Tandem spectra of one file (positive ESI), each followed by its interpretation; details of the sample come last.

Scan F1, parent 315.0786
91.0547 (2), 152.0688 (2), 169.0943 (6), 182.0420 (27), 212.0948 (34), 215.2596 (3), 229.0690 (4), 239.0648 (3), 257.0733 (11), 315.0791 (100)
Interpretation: The ion is C10H16N2NaO8+. Likely class: Carboxylic acids and derivatives. (p = 0.97). Retention 12.4 min. CE 35.
Fragment ions: 91.0547 C7H7+; 152.0688 C6H11NNaO2+; 169.0943 C6H14N2NaO2+; 182.0420 C6H9NNaO4+; 257.0733 C8H14N2NaO6+; 315.0791 C10H16N2NaO8+ (precursor)

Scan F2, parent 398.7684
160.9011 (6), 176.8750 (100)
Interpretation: Likely inorganic or metal-containing ion. (p = 0.65). Retention 17.1 min. CE 35.

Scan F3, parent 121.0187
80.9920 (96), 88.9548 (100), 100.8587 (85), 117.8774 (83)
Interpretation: Likely inorganic or metal-containing ion. (p = 0.65). Retention 22.3 min. CE 35.

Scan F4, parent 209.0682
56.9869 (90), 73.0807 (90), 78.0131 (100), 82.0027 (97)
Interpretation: Tentative composition C8H14KN2O2+. This ion alone may not settle the call. Much of the strong signal is not assigned to this ion. Retention 27.5 min. CE 35.

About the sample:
Organism: Mus musculus
Instrument: Thermo Q Exactive Orbitrap
Preparation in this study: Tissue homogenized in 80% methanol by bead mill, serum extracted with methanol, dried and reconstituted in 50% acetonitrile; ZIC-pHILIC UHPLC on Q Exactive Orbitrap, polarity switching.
Genotype: wild type dam
Treatment: 13C-glucose infusion of dam for 3 hours
Material: maternal serum
Time: embryonic day 10
Health: normal pregnancy (euglycemic)
Project: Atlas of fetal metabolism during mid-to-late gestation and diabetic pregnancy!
